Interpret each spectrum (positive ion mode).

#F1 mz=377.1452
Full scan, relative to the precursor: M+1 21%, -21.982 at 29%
62.0951 (2), 85.8947 (2), 108.0748 (2), 181.8998 (2), 188.9771 (2), 202.0777 (8), 243.0875 (46, C12H11N4O2+ (piece *n1c2nc(=O)[nH]c(=O)c-2nc2cc(C)c(C)cc21)), 244.0914 (4), 253.1022 (3), 359.1346 (4, C17H19N4O5+), 377.1451 (100, C17H21N4O6+ (precursor))
What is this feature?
[M+H]+ of C17H20N4O6, probably Riboflavin, Cc1cc2nc3c(=O)[nH]c(=O)nc-3n(CC(O)C(O)C(O)CO)c2cc1C. Class: Pteridines and derivatives. Estimated probability 0.86. Retention 11.8 min. Energy setting: 25.
Possible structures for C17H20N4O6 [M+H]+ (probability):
Riboflavin, Cc1cc2nc3c(=O)[nH]c(=O)nc-3n(CC(O)C(O)C(O)CO)c2cc1C (86%)
other (14%)

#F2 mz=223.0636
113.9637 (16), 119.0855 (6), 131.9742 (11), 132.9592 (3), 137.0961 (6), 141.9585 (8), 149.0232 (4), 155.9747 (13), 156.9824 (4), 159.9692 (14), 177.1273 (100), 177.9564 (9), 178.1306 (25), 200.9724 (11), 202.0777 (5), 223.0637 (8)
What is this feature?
Small ions: 119.0855 C9H11+. No confident formula. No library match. The spectrum may be mixed. Retention 12.9 min. Energy setting: 25.

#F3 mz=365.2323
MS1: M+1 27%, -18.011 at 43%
61.9650 (7), 81.0700 (11, C6H9+), 105.0701 (10, C8H9+), 131.0857 (7, C10H11+), 147.1167 (100, C11H15+), 148.1198 (7), 164.1907 (7), 202.0777 (21), 251.1802 (14, C19H23+), 269.1900 (35, C19H25O+), 272.9105 (7), 287.2007 (11, C19H27O2+), 307.1767 (7), 311.2008 (37, C21H27O2+), 312.2040 (9), 329.2112 (74, C21H29O3+), 330.2144 (12), 336.2656 (6), 341.7549 (7), 347.2218 (76, C21H31O4+), 348.2253 (16), 365.2330 (61, C21H33O5+ (precursor))
What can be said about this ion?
Ion C21H33O5+, likely [M+H]+ of C21H32O5; structure open. Estimated probability 0.78. Retention 12.2 min. Energy setting: 25.
Possible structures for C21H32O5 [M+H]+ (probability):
CC12CCC(O)CC1=CC=C1C2C(O)CC2(C)C1CCC2(O)C(O)CO (20%)
CC12C(=CC(=O)CC1O)CCC1C2CCC2(C)C1CCC2(O)C(O)CO (3%)
other (77%)

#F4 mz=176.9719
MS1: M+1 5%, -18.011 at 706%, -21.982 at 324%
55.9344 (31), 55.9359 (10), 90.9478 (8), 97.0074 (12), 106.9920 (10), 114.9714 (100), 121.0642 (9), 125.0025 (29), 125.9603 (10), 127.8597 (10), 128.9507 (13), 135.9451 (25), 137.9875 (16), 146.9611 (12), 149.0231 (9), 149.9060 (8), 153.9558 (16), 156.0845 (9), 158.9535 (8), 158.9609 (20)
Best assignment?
Reads as inorganic or metal-containing ion. Estimated probability 0.80. Retention 12.0 min. Energy setting: 25.

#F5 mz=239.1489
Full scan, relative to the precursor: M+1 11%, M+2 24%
55.0544 (40, C4H7+), 94.9807 (21), 101.0597 (100, C5H9O2+), 111.0440 (59, C6H7O2+), 122.9226 (19), 129.0546 (30, C6H9O3+), 136.9527 (24), 150.9389 (28), 150.9496 (19), 200.8768 (20), 202.0777 (56)
Identity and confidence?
[M+H]+ of C10H22O6; a weak lead is pentaethylene glycol, OCCOCCOCCOCCOCCO or something close to it. A better scan would help confirm this. Estimated probability 0.67. Retention 12.0 min. Energy setting: 25.
Possible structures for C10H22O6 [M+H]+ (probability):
pentaethylene glycol, OCCOCCOCCOCCOCCO (32%)
other (68%)

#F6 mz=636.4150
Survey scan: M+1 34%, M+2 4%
89.0598 (90, C4H9O2+), 133.0859 (100, C6H13O3+), 143.9673 (13), 150.9369 (16), 165.1625 (14), 177.1118 (50, C8H17O4+), 202.0777 (45, C16H10+•), 208.9009 (14), 216.0833 (14), 275.7594 (15)
Annotation?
Ion formula probably C28H62NO14+. This spectrum alone may not be enough to confirm it. Estimated probability 0.68. Retention 12.7 min. Energy setting: 25.
Possible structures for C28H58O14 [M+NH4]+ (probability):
COCCOCCOCCOCCOCCOCCOCCOCCOCCOCCOCCOCCOCCOC (30%)
other (70%)

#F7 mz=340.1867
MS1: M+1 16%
70.0651 (9, C4H8N+), 86.0965 (5, C5H12N+), 116.0705 (100, C5H10NO2+), 129.0654 (5, C5H9N2O2+), 197.1284 (19, C10H17N2O2+), 202.0777 (7)
Identity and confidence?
[M+H]+ of C16H25N3O5; a weak lead is CCC(C)C(NC(=O)C1CCC(=O)N1)C(=O)N1CCCC1C(=O)O or something close to it. Estimated probability 0.59. Retention 12.5 min. Energy setting: 25.
Possible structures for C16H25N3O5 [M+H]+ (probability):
CCC(C)C(NC(=O)C1CCC(=O)N1)C(=O)N1CCCC1C(=O)O (59%)
CC(C)CC(NC(=O)C1CCC(=O)N1)C(=O)N1CCCC1C(=O)O (11%)
other (30%)

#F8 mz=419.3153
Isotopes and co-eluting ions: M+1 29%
71.0855 (70, C5H11+), 85.1012 (50, C6H13+), 139.0181 (7), 146.9613 (7), 149.0233 (100, C8H5O3+), 150.9336 (8), 167.0345 (10, C8H7O4+), 171.1202 (18), 202.0777 (28)
Annotation?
[M+H]+ of C26H42O4; probably Diisononyl phthalate, CC(C)CCCCCCOC(=O)c1ccccc1C(=O)OCCCCCCC(C)C or a near isomer. Estimated probability 0.82. Retention 13.0 min. Energy setting: 25.
Possible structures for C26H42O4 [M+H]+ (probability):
Diisononyl phthalate, CC(C)CCCCCCOC(=O)c1ccccc1C(=O)OCCCCCCC(C)C (20%)
Bis(3,5,5-trimethylhexyl) phthalate, CC(CCOC(=O)c1ccccc1C(=O)OCCC(C)CC(C)(C)C)CC(C)(C)C (9%)
bis(2,4-dimethylheptyl) benzene-1,2-dicarboxylate, CCCC(C)CC(C)COC(=O)c1ccccc1C(=O)OCC(C)CC(C)CCC (5%)
Dinonyl phthalate, CCCCCCCCCOC(=O)c1ccccc1C(=O)OCCCCCCCCC (4%)
other (62%)

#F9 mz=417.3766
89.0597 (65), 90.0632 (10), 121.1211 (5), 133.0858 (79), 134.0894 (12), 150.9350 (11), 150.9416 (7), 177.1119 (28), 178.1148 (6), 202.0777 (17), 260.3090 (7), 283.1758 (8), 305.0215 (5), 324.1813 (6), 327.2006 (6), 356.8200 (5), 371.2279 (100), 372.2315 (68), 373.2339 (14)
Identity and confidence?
Ion formula probably C24H50NO4+. What was isolated is the M+1 isotope of that ion. The spectrum may be mixed. Retention 11.7 min. Energy setting: 25.

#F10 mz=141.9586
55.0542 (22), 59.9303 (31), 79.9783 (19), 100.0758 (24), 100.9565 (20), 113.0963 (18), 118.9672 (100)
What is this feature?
Reads as inorganic or metal-containing ion. A better scan would help confirm this. Estimated probability 0.78. The spectrum may be mixed. Retention 12.8 min. Energy setting: 25.

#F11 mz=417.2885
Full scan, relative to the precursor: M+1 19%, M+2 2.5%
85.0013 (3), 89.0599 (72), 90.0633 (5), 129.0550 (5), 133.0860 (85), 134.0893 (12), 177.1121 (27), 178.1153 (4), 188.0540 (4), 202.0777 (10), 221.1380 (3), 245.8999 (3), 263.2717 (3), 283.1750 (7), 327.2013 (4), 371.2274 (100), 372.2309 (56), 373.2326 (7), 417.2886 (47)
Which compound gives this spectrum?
Ion C18H42NO9+, likely [M+NH4]+ of C18H38O9; structure open. Class: Organooxygen compounds. What was isolated is the M+1 isotope of that ion. Estimated probability 0.78. Retention 11.7 min. Energy setting: 25.

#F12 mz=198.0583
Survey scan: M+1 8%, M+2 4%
55.9345 (18), 74.0965 (7), 108.0444 (62, C6H6NO+), 109.0479 (7), 109.0523 (22, C6H7NO+•), 114.9715 (100, C3HNO2S+•), 115.9640 (16), 117.9595 (7), 125.0025 (6), 125.9610 (7), 128.9507 (11), 133.9746 (6), 135.9453 (20), 137.9874 (9), 146.9613 (5), 151.0628 (5), 153.9559 (22), 156.0477 (52, C7H10NOS+), 157.0511 (8), 158.9613 (25), 176.9718 (15), 198.0583 (24, C9H12NO2S+ (precursor))
Best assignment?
Ion formula probably C9H12NO2S+. Estimated probability 0.80. Retention 12.5 min. Energy setting: 25.

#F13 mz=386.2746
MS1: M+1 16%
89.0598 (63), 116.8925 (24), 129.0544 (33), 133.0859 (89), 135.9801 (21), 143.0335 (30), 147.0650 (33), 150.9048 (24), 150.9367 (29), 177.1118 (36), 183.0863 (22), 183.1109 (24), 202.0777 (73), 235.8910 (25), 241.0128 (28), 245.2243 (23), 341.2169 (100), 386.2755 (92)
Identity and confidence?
Precursor loses C2H7N to 341.2169. Small ions: 133.0859 C6H13O3+, 129.0544 C6H9O3+, 89.0598 C4H9O2+. No confident formula. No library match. Retention 12.0 min. Energy setting: 25.

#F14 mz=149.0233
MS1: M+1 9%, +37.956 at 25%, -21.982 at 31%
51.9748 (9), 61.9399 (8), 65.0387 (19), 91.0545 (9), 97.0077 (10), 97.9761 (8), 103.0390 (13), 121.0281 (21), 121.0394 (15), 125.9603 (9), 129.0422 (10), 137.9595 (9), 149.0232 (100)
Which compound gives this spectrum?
Ion formula C8H5O3+; adduct and structure open. Retention 12.0 min. Energy setting: 25.

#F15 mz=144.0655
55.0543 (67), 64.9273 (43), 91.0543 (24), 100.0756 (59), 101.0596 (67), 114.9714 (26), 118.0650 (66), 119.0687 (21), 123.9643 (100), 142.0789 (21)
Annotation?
Ion formula probably C6H10NO3+. A better scan would help confirm this. Some main peaks are unassigned, so the spectrum may be mixed. The spectrum may be mixed. Retention 12.0 min. Energy setting: 25.

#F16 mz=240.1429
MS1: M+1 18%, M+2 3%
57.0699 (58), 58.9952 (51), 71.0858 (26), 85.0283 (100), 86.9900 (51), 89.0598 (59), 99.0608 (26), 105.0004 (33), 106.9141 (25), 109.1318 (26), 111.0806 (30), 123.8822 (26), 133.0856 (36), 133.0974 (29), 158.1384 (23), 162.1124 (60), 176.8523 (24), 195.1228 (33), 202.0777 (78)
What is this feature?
Small ions: 162.1124 C7H16NO3+, 133.0974 C5H13N2O2+, 133.0856 C6H13O3+, 111.0806 C7H11O+, 89.0598 C4H9O2+, 71.0858 C5H11+, 57.0699 C4H9+. No confident formula. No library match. Retention 12.4 min. Energy setting: 25.

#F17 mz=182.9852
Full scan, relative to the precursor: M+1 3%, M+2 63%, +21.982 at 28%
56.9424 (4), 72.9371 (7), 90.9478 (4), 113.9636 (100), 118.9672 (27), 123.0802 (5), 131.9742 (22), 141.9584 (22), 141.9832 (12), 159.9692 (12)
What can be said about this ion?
Reads as inorganic or metal-containing ion. Estimated probability 0.80. Retention 12.7 min. Energy setting: 25.

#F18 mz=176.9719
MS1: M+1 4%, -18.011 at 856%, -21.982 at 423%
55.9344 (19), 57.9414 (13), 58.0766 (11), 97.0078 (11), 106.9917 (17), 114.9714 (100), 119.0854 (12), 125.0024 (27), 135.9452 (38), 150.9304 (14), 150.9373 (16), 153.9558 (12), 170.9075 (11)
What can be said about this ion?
Reads as inorganic or metal-containing ion. Estimated probability 0.80. Retention 12.8 min. Energy setting: 25.

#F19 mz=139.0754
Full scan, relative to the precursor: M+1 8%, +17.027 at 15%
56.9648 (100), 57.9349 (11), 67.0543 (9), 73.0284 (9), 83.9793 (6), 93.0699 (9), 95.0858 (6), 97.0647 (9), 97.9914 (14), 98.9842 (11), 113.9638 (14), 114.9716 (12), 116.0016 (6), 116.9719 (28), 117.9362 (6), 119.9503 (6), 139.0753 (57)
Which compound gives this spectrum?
Ion formula C8H11O2+; adduct and structure open. Possibly formed in the source. Some main peaks are unassigned, so the spectrum may be mixed. Retention 13.0 min. Energy setting: 25.

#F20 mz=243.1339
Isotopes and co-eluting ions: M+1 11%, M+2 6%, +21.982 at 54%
64.0346 (17), 69.0021 (14), 83.9037 (14), 84.0444 (58, C4H6NO+), 86.0965 (81, C5H12N+), 115.0655 (15), 129.0659 (21, C5H9N2O2+), 132.1019 (43, C6H14NO2+), 150.9296 (15), 150.9365 (16), 151.8765 (14), 197.1284 (100, C10H17N2O2+), 202.0777 (46), 243.1344 (25, C11H19N2O4+ (precursor))
Which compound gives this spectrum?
Ion C11H19N2O4+, likely [M+H]+ of C11H18N2O4; structure open. Estimated probability 0.78. Retention 12.1 min. Energy setting: 25.
Possible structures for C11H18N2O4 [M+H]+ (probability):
3-(5-butan-2-yl-3,6-dioxopiperazin-2-yl)propanoic acid, CCC(C)C1NC(=O)C(CCC(=O)O)NC1=O (7%)
PyroglutamylIsoleucine, CCC(C)C(NC(=O)C1CCC(=O)N1)C(=O)O (6%)
Pyroglutamylleucine, CC(C)CC(NC(=O)C1CCC(=O)N1)C(=O)O (5%)
other (82%)

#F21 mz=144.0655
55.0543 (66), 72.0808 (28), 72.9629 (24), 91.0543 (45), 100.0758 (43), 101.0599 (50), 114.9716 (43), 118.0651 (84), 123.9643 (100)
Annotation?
Precursor loses HNCO to 101.0599, CO2 to 100.0758. Small ions: 101.0599 C5H9O2+, 100.0758 C5H10NO+, 91.0543 C7H7+, 72.0808 C4H10N+, 55.0543 C4H7+. No confident formula. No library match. The spectrum may be mixed. Retention 11.6 min. Energy setting: 25.

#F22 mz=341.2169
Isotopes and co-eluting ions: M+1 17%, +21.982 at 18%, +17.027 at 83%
70.0581 (11), 89.0597 (100, C4H9O2+), 133.0859 (81, C6H13O3+), 151.1875 (12), 177.1121 (21, C8H17O4+), 186.0700 (12), 202.0777 (38), 239.1494 (29, C10H23O6+), 297.1914 (13, C13H29O7+), 341.2159 (12, C15H33O8+ (precursor))
Annotation?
Ion formula probably C15H33O8+. Estimated probability 0.58. Retention 12.0 min. Energy setting: 25.
Possible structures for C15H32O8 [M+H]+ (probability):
COCCOCCOCCOCCOCCOCCOCCO (11%)
CC(O)COCCOCCOCCOCCOCCOCCO (5%)
CC(COCCOCCOCCOCCOCCO)OCCO (in silico) (4%)
other (80%)

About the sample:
Species: Homo sapiens
Mass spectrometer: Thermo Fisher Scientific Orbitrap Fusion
Run details: clinical group: maternal vitamin D deficient (25-D <20 ng/mL); material: infant stool; extract: methanol; sample source: Infant Stool MS Ionization; chromatography: Reversed phase; Phenomenex Luna C18 (100 mm x 1 mm, 3-micron, 100 angstrom Pore); vitamin d status: Low
Data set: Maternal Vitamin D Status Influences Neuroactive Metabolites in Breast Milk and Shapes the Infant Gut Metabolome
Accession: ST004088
